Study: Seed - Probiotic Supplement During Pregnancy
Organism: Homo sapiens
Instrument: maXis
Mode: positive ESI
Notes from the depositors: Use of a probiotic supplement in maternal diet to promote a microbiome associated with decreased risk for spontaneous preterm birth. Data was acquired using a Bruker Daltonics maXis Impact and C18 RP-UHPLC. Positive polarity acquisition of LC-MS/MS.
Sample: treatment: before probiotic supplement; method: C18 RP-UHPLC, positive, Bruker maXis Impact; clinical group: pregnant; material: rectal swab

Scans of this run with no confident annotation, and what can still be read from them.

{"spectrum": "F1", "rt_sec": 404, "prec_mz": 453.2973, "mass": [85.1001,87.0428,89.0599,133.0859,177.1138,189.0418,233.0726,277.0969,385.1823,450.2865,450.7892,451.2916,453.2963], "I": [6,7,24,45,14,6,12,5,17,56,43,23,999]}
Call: Fragments with one fitting formula: 89.0599 C4H9O2+, 87.0428 C4H7O2+, 85.1001 C6H13+.

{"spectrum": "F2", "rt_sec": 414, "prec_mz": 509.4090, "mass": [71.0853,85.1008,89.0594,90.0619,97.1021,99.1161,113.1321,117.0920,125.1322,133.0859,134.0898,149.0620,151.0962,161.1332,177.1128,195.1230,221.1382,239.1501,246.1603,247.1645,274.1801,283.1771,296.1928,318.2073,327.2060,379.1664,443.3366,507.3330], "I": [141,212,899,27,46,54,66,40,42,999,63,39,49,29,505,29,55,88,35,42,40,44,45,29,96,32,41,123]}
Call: Tentative composition C27H57O8+.
Candidates for C27H56O8 [M+H]+, with the chance of each: CCCCCCCCCCCCCOCCOCCOCCOCCOCCOCCOCCO, p=0.21 | CC(C)CCCCCCCCCCOCCOCCOCCOCCOCCOCCOCCO, p=0.04 | not listed, p=0.75
Peak assignments: 443.3366: C25H47O6+ loss of C2H10O2 | 239.1501: C10H23O6+ | 151.0962: C6H15O4+ | 125.1322: C9H17+ | 117.0920: C6H13O2+ | 113.1321: C8H17+ | 99.1161: C7H15+ | 97.1021: C7H13+ | 85.1008: C6H13+ | 71.0853: C5H11+

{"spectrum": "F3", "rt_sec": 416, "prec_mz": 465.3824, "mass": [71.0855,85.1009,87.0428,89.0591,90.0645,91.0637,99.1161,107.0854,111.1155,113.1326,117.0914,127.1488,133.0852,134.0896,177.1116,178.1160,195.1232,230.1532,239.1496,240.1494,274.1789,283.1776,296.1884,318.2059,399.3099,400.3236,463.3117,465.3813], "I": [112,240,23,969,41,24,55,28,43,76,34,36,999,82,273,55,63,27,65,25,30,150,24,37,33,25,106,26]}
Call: [M+H]+ of C25H52O7; a weak lead is CCCCCCCCCCCCCOCCOCCOCCOCCOCCOCCO or something close to it.
Candidates for C25H52O7 [M+H]+, with the chance of each: CCCCCCCCCCCCCOCCOCCOCCOCCOCCOCCO, p=0.42 | CC(C)CCCCCCCCCCOCCOCCOCCOCCOCCOCCO, p=0.05 | not listed, p=0.53
Peak assignments: 239.1496: C10H23O6+ | 195.1232: C8H19O5+ | 113.1326: C8H17+ | 111.1155: C8H15+ | 99.1161: C7H15+ | 85.1009: C6H13+ | 71.0855: C5H11+

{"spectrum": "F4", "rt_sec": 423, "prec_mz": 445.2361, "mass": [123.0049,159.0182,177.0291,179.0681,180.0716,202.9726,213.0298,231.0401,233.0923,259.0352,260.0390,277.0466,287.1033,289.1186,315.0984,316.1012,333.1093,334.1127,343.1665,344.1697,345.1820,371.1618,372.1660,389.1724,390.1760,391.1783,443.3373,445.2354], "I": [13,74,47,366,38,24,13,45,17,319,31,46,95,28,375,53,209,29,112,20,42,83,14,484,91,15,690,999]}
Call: Tentative composition C20H39NaO7P+. This scan alone may not settle the call.

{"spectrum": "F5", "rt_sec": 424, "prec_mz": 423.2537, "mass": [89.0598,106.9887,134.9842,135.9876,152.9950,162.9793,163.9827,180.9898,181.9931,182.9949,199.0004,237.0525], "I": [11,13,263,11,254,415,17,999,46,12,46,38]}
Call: [M+H]+ of C20H39O7P; best candidate, uncertain: dibutyl 2-dibutoxyphosphorylbutanedioate, CCCCOC(=O)CC(C(=O)OCCCC)P(=O)(OCCCC)OCCCC.
Candidates for C20H39O7P [M+H]+, with the chance of each: dibutyl 2-dibutoxyphosphorylbutanedioate, CCCCOC(=O)CC(C(=O)OCCCC)P(=O)(OCCCC)OCCCC, p=0.64 | not listed, p=0.36
Peak assignments: 180.9898: C4H6O6P+ | 162.9793: C4H4O5P+ | 152.9950: C3H6O5P+ | 134.9842: C3H4O4P+

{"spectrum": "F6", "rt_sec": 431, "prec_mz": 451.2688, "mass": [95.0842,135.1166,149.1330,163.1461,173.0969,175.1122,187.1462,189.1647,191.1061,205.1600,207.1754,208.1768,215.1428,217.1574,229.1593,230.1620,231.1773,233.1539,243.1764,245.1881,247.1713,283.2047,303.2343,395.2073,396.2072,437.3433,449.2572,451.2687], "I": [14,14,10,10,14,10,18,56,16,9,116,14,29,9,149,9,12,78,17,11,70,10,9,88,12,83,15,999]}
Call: Fragments with one fitting formula: 149.1330 C11H17+, 135.1166 C10H15+.

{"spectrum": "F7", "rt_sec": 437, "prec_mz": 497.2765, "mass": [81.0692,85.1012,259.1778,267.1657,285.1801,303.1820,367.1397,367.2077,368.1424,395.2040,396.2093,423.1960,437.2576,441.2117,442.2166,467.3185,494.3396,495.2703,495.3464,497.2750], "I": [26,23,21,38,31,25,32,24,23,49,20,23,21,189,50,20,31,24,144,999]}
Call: C24H42NaO9+; most likely C24H42O9 as [M+Na]+. No structure assigned. Another ion of the same compound would help confirm this.
Peak assignments: 441.2117: C20H34NaO9+ loss of C4H8 | 423.1960: C20H32NaO8+ loss of C4H10O | 285.1801: C17H26NaO2+ | 85.1012: C6H13+ | 81.0692: C6H9+

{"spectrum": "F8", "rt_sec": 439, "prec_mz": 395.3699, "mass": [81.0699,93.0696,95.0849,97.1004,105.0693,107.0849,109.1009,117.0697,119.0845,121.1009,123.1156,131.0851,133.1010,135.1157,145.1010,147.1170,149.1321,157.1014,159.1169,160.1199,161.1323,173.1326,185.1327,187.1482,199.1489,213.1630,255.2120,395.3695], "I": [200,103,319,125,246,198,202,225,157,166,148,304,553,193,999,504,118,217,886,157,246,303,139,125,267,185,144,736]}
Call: Tentative composition C29H47+. Class: Steroids and steroid derivatives.
Candidates, with the chance of each: Ikshusterol, CCC(CCC(C)C1CCC2C3C(O)C=C4CC(O)CCC4(C)C3CCC12C)C(C)C as [M+H-2H2O]+, p=0.19 | Stigmast-4-ene-3,6-diol, CCC(CCC(C)C1CCC2C3CC(O)C4=CC(O)CCC4(C)C3CCC12C)C(C)C as [M+H-2H2O]+, p=0.04 | CCC(CCC(C)C1CCC2C3C=CC4=CC=CCC4(C)C3CCC12C)C(C)C as [M+H]+, p=0.04 | not listed, p=0.73
Peak assignments: 255.2120: C19H27+ | 213.1630: C16H21+ | 199.1489: C15H19+ | 187.1482: C14H19+ | 185.1327: C14H17+ | 173.1326: C13H17+ | 161.1323: C12H17+ | 159.1169: C12H15+ | 157.1014: C12H13+ | 149.1321: C11H17+ | 147.1170: C11H15+ | 145.1010: C11H13+ | 135.1157: C10H15+ | 133.1010: C10H13+ | 131.0851: C10H11+ | 123.1156: C9H15+ | 121.1009: C9H13+ | 119.0845: C9H11+ | 117.0697: C9H9+ | 109.1009: C8H13+ | 107.0849: C8H11+ | 105.0693: C8H9+ | 97.1004: C7H13+ | 95.0849: C7H11+ | 93.0696: C7H9+ | 81.0699: C6H9+

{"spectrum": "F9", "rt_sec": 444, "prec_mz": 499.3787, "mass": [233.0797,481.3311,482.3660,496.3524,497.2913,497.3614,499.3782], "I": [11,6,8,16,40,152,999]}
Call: Ranked ion formulas (unconfirmed): C32H51O4+ 0.15.

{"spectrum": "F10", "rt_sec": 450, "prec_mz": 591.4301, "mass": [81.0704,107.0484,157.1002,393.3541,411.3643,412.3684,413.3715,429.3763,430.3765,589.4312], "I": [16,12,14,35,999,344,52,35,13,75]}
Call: C35H59O7+; most likely C35H58O7 as [M+H]+. No structure assigned. This scan alone may not settle the call.
Candidates for C35H58O7 [M+H]+, with the chance of each: CCC(CCC(C)C1CCC2C3C(=O)C=C4CC(OC5OC(CO)C(O)C(O)C5O)CCC4(C)C3CCC12C)C(C)C, p=0.43 | not listed, p=0.57
Peak assignments: 411.3643: C29H47O+

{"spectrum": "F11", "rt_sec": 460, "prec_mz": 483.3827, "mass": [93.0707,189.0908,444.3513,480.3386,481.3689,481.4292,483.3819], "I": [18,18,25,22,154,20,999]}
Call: Fragments with one fitting formula: 93.0707 C7H9+. Ranked ion formulas (unconfirmed): C32H51O3+ 0.26.

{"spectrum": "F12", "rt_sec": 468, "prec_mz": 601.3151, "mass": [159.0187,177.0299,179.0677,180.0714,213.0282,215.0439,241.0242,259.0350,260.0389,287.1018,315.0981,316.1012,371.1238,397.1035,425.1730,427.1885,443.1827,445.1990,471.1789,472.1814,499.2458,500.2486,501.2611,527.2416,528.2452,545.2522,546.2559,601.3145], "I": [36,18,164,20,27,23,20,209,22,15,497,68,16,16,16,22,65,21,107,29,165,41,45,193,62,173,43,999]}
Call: C28H51NaO10P+; most likely C28H51O10P as [M+Na]+. No structure assigned. This scan alone may not settle the call.

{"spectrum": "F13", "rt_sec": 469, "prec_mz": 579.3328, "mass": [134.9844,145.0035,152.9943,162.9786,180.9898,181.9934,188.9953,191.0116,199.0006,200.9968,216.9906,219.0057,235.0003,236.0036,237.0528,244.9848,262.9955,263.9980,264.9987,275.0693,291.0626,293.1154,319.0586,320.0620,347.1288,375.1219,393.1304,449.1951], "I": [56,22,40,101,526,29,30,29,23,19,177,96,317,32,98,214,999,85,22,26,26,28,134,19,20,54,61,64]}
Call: Tentative composition C28H52O10P+. This scan alone may not settle the call.

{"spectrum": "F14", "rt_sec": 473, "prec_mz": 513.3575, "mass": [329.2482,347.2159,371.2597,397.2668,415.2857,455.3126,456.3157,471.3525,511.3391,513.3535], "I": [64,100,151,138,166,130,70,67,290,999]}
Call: Ranked ion formulas (unconfirmed): C32H49O5+ 0.63. Under C32H49O5+: fragments: 455.3126 C29H43O4+, 415.2857 C26H39O4+, 397.2668 C26H37O3+, 371.2597 C24H35O3+, 347.2159 C21H31O4+, 329.2482 C22H33O2+.

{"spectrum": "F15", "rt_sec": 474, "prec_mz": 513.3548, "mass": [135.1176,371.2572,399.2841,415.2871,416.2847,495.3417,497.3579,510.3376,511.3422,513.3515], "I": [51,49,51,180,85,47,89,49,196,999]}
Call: Neutral losses: H2O to 495.3417. Fragments with one fitting formula: 135.1176 C10H15+.

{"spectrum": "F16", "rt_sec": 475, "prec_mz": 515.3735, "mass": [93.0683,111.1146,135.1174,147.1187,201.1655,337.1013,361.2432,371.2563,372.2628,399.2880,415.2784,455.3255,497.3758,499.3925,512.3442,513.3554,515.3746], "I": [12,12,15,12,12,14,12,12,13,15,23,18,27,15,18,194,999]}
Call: Fragments with one fitting formula: 135.1174 C10H15+, 111.1146 C8H15+.

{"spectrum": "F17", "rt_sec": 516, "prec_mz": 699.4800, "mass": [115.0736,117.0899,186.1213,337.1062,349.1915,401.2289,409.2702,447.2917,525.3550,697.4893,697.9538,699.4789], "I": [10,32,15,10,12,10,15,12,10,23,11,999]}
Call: Tentative composition C40H68NaO8+. This scan alone may not settle the call.
Peak assignments: 699.4789: C40H68NaO8+ precursor | 525.3550: C31H50NaO5+ | 409.2702: C25H38NaO3+ | 117.0899: C6H13O2+ | 115.0736: C6H11O2+

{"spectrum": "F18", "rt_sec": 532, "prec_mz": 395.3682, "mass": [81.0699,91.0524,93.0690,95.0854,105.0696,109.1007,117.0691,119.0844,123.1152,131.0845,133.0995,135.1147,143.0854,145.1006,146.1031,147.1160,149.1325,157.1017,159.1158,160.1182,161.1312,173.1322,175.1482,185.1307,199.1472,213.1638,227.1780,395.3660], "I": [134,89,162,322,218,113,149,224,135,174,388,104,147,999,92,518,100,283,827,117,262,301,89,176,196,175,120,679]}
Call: Tentative composition C29H47+. Class: Steroids and steroid derivatives.
Candidates, with the chance of each: Ikshusterol, CCC(CCC(C)C1CCC2C3C(O)C=C4CC(O)CCC4(C)C3CCC12C)C(C)C as [M+H-2H2O]+, p=0.19 | Stigmast-4-ene-3,6-diol, CCC(CCC(C)C1CCC2C3CC(O)C4=CC(O)CCC4(C)C3CCC12C)C(C)C as [M+H-2H2O]+, p=0.04 | CCC(CCC(C)C1CCC2C3C=CC4=CC=CCC4(C)C3CCC12C)C(C)C as [M+H]+, p=0.04 | not listed, p=0.73
Peak assignments: 395.3660: C29H47+ precursor | 227.1780: C17H23+ | 213.1638: C16H21+ | 199.1472: C15H19+ | 185.1307: C14H17+ | 175.1482: C13H19+ | 173.1322: C13H17+ | 161.1312: C12H17+ | 159.1158: C12H15+ | 157.1017: C12H13+ | 149.1325: C11H17+ | 147.1160: C11H15+ | 145.1006: C11H13+ | 143.0854: C11H11+ | 135.1147: C10H15+ | 133.0995: C10H13+ | 131.0845: C10H11+ | 123.1152: C9H15+ | 119.0844: C9H11+ | 117.0691: C9H9+ | 109.1007: C8H13+ | 105.0696: C8H9+ | 95.0854: C7H11+ | 93.0690: C7H9+ | 91.0524: C7H7+ | 81.0699: C6H9+

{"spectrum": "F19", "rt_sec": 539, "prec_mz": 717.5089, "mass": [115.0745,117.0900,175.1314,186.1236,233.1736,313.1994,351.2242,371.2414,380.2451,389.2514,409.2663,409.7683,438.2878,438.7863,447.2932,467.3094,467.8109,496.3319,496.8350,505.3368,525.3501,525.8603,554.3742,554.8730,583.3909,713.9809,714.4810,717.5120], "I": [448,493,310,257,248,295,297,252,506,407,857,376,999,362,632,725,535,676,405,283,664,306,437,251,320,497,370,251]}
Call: Ranked ion formulas (unconfirmed): C39H74O9P+ 0.14.
